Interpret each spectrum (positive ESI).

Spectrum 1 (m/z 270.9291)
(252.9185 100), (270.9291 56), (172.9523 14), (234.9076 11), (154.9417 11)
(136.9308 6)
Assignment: Reads as inorganic or metal-containing ion. Confidence 0.80. Elutes at 2.3 min.

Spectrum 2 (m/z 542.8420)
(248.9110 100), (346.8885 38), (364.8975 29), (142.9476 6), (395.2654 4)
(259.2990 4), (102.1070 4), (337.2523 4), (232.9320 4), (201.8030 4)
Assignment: Reads as inorganic or metal-containing ion. Confidence 0.80. Elutes at 2.3 min.

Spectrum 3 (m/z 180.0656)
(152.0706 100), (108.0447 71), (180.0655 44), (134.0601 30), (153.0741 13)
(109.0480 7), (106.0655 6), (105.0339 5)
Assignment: Ion C9H10NO3+, likely [M+H]+ of C9H9NO3; structure open. Confidence 0.90. Elutes at 2.3 min.
Fragment ions: m/z 180.0655 C9H10NO3+ (precursor); m/z 152.0706 C8H10NO2+ loss of CO; m/z 134.0601 C8H8NO+ loss of CH2O2; m/z 108.0447 C6H6NO+ loss of C3H4O2; m/z 106.0655 C7H8N+ loss of C2H2O3; m/z 105.0339 C7H5O+ loss of C2H5NO2

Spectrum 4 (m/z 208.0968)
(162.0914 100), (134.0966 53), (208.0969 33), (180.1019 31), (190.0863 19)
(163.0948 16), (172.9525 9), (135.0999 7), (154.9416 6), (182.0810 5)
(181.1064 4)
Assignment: Ion C11H14NO3+, likely [M+H]+ of C11H13NO3; structure open. Confidence 0.77. Elutes at 2.3 min.
Fragment ions: m/z 208.0969 C11H14NO3+ (precursor); m/z 190.0863 C11H12NO2+ loss of H2O; m/z 182.0810 C9H12NO3+ loss of C2H2; m/z 180.1019 C10H14NO2+ loss of CO; m/z 162.0914 C10H12NO+ loss of CH2O2; m/z 134.0966 C9H12N+ loss of C2H2O3

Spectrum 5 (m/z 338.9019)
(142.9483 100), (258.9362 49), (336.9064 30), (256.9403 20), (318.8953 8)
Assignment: Reads as inorganic or metal-containing ion. Confidence 0.80. Elutes at 2.3 min.

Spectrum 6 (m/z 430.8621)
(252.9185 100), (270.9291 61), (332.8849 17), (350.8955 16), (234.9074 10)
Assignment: Reads as inorganic or metal-containing ion. Confidence 0.80. Elutes at 2.3 min.

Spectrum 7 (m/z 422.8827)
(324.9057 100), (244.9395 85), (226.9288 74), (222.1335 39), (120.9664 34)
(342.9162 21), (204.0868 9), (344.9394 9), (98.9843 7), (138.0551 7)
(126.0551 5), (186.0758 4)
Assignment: Reads as inorganic or metal-containing ion. Confidence 0.80. Elutes at 2.3 min.

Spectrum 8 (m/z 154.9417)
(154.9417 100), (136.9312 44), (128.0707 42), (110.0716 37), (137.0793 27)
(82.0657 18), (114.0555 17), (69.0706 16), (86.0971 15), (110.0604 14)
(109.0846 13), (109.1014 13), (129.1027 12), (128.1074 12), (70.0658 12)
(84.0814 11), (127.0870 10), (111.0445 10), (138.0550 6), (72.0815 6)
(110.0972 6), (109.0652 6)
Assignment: Neutral losses: H2O to 136.9312. No confident formula. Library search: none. Elutes at 2.3 min.

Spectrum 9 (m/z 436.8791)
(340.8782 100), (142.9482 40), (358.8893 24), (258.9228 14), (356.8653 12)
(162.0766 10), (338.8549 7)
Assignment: Reads as inorganic or metal-containing ion. Confidence 0.80. Elutes at 2.3 min.

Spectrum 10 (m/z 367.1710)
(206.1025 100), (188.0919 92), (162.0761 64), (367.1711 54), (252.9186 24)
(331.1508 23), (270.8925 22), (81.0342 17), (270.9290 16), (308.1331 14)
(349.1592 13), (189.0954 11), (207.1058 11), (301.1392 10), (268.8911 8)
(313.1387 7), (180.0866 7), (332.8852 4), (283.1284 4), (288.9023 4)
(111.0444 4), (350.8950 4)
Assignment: Tentative composition C14H27N2O9+. Confidence 0.63. Elutes at 2.3 min.
Fragment ions: m/z 367.1711 C14H27N2O9+ (precursor); m/z 331.1508 C14H23N2O7+ loss of 2 H2O; m/z 301.1392 C13H21N2O6+ loss of CH6O3; m/z 283.1284 C13H19N2O5+ loss of CH8O4; m/z 206.1025 C8H16NO5+; m/z 188.0919 C8H14NO4+; m/z 180.0866 C6H14NO5+; m/z 162.0761 C6H12NO4+; m/z 111.0444 C6H7O2+; m/z 81.0342 C5H5O+

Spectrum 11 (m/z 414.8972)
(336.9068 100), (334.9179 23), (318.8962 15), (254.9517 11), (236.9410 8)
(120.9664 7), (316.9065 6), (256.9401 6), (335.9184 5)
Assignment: Reads as inorganic or metal-containing ion. Confidence 0.80. Elutes at 2.3 min.

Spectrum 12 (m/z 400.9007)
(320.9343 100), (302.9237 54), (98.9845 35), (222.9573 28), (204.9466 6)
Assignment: Reads as inorganic or metal-containing ion. Confidence 0.80. Elutes at 2.2 min.

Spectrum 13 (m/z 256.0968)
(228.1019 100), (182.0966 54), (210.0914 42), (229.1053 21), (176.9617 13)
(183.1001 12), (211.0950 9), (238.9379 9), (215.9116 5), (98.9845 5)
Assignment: Tentative composition C15H14NO3+. Confidence 0.77. Elutes at 2.3 min.
Fragment ions: m/z 228.1019 C14H14NO2+ loss of CO; m/z 210.0914 C14H12NO+ loss of CH2O2; m/z 182.0966 C13H12N+ loss of C2H2O3

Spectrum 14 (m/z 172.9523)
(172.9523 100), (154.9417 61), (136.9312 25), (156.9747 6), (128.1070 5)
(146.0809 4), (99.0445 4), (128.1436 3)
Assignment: Neutral losses: H2O to 154.9417, 2 H2O to 136.9312. No confident formula. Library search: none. Elutes at 2.3 min.

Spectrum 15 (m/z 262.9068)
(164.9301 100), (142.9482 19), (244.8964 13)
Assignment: Reads as inorganic or metal-containing ion. Confidence 0.80. Elutes at 2.2 min.

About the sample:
Organism or sample type: Clostridium difficile
Instrument: UHPLC dionex 3000- qExactive Focus
This injection: strain: 630Δerm; medium: sporulation medium; time: 6 h exponential growth; material: peptidoglycan muropeptides from vegetative cells
Title: 2020 LCMS CdifficilePGs deacetylation
Tags: N-deacetylase, Lysozyme, peptidoglycan
